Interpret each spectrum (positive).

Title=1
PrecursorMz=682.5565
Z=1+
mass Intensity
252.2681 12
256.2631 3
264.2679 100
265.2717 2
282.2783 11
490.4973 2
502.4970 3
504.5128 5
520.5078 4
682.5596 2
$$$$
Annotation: Likely the lipid HexCer 34:1;O2 (C40H77NO8, [M+H-H2O]+). Confidence 0.81. Retention time: 52.4 min.

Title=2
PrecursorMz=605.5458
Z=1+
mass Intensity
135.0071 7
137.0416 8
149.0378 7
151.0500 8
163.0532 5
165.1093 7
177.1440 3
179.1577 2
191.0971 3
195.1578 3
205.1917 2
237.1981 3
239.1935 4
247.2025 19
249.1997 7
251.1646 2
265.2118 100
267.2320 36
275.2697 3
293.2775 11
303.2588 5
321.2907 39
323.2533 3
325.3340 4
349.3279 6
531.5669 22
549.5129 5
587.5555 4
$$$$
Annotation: Tentative composition C39H73O4+. Retention time: 52.6 min.

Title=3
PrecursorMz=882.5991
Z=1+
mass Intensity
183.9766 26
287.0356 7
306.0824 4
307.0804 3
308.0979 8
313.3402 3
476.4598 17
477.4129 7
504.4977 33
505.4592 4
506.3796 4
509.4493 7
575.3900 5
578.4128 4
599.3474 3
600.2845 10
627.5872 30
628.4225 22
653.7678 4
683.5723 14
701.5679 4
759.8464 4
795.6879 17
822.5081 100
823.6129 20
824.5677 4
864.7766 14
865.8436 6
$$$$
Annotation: Tentative composition C45H89NO13P+. This ion alone may not settle the call. Retention time: 52.6 min.

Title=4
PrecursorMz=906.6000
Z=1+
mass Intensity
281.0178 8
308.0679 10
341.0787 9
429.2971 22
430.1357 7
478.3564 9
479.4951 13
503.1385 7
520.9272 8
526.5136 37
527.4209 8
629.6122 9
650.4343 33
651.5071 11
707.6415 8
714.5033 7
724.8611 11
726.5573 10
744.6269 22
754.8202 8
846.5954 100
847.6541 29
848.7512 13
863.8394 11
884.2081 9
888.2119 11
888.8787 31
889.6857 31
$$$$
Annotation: Tentative composition C47H89NO13P+. A better scan would help confirm this. Retention time: 52.6 min.

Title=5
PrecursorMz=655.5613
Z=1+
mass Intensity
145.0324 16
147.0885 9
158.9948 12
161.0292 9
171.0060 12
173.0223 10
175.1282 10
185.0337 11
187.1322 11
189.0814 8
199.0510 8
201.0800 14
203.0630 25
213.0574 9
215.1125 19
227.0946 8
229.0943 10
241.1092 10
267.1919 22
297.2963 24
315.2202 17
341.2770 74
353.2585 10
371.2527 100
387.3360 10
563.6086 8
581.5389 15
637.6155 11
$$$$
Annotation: The ion is C43H75O4+. A better scan would help confirm this. Much of the strong signal is not assigned to this ion. Retention time: 52.7 min.

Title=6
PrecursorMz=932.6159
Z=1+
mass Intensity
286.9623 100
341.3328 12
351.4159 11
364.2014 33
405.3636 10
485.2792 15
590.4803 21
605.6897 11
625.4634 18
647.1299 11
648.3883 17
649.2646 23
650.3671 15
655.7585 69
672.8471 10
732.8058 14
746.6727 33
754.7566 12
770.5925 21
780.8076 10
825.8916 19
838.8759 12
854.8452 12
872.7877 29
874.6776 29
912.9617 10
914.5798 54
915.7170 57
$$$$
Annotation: Tentative composition C49H91NO13P+. Retention time: 52.7 min.

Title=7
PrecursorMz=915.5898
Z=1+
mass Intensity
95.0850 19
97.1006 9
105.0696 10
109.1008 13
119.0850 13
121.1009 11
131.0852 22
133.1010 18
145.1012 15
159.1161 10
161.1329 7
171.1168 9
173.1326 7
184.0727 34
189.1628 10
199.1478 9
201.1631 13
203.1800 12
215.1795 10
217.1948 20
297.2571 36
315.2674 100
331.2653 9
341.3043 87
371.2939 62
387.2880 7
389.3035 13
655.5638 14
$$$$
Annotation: Low-mass fragments fit 133.1010 C10H13+, 131.0852 C10H11+, 95.0850 C7H11+. Retention time: 52.8 min.

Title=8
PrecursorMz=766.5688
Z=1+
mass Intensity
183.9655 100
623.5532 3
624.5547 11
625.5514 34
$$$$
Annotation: Precursor loses C2H8NO4P to 625.5514. Tentative composition C44H81NO7P+. Retention time: 52.9 min.

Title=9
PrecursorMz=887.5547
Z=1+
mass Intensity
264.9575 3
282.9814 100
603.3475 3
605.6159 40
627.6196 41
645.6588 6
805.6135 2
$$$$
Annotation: Likely the lipid PI 36:1 (C45H85O13P, [M+Na]+). A better scan would help confirm this. Confidence 0.75. Retention time: 52.9 min.

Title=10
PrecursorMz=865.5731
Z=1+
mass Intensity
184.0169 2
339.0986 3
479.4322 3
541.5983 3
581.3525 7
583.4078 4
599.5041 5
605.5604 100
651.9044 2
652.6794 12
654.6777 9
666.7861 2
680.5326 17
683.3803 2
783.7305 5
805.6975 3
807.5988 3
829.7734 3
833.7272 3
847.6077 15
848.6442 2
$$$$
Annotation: Likely the lipid PI 36:1 (C45H85O13P, [M+H]+). This ion alone may not settle the call. Confidence 0.73. Retention time: 53.0 min.

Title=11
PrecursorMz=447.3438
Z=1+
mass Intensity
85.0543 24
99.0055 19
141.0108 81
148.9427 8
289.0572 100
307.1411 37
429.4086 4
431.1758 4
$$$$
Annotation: Tentative composition C28H47O4+. A better scan would help confirm this. Much of the strong signal is not assigned to this ion. Retention time: 53.1 min.

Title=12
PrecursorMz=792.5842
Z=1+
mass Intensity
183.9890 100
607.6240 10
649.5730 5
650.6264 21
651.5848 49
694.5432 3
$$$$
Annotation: Tentative composition C46H83NO7P+. A better scan would help confirm this. Retention time: 53.2 min.

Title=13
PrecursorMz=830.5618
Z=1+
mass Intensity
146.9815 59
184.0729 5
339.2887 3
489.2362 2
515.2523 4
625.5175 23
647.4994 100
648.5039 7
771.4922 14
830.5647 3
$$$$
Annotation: Precursor loses C3H9N to 771.4922. Likely formula C46H82NO8P ([M+Na]+, ion C46H82NNaO8P+). Likely class: Glycerophospholipids. Confidence 0.78. Retention time: 53.3 min.

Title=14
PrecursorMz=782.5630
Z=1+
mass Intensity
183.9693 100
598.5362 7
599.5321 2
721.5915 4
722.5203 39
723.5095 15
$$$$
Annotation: Tentative composition C44H81NO8P+. Much of the strong signal is not assigned to this ion. Retention time: 53.4 min.

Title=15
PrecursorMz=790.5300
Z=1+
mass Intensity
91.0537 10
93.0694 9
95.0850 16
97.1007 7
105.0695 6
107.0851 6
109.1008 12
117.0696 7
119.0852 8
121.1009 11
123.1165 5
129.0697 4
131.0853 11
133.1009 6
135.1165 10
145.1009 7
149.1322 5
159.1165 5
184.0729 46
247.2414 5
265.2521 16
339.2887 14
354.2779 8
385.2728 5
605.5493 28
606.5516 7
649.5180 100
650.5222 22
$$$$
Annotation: Tentative composition C43H78NNaO8P+. Likely class: Glycerophospholipids. Confidence 0.79. Retention time: 53.4 min.

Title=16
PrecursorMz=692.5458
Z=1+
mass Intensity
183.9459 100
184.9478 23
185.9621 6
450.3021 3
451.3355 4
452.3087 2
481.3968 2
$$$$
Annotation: Likely inorganic or metal-containing ion. Confidence 0.65. Retention time: 53.4 min.

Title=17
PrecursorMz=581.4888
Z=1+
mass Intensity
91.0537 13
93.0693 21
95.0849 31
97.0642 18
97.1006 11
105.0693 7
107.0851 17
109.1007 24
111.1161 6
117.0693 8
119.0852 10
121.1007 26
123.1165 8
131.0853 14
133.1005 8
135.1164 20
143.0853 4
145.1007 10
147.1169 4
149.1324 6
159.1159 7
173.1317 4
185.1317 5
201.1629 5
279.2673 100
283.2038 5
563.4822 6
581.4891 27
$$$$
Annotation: Tentative composition C39H65O3+. Retention time: 53.4 min.

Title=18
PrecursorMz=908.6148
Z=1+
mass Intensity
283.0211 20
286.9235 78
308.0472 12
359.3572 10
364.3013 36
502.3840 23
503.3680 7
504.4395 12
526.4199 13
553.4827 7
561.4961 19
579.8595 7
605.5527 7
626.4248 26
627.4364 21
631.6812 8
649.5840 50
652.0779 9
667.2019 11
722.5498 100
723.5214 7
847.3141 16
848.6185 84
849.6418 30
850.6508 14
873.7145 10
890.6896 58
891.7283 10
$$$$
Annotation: Tentative composition C47H91NO13P+. A better scan would help confirm this. Retention time: 53.5 min.

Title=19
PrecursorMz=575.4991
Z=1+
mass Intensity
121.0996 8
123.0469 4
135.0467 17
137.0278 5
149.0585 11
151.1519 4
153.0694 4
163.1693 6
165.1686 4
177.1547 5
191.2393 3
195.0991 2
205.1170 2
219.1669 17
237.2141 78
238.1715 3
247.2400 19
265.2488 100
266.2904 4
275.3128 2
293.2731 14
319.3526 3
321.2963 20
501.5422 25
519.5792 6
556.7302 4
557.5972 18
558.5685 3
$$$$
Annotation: Tentative composition C37H67O4+. A better scan would help confirm this. Retention time: 53.6 min.

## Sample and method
Source: Homo sapiens
MS platform: LTQ Orbitrap Velos
Method: lipidomics, positive mode
Time: 7 hours
Treatment: mock infection
Material: Calu-3 2B4 cells
Title: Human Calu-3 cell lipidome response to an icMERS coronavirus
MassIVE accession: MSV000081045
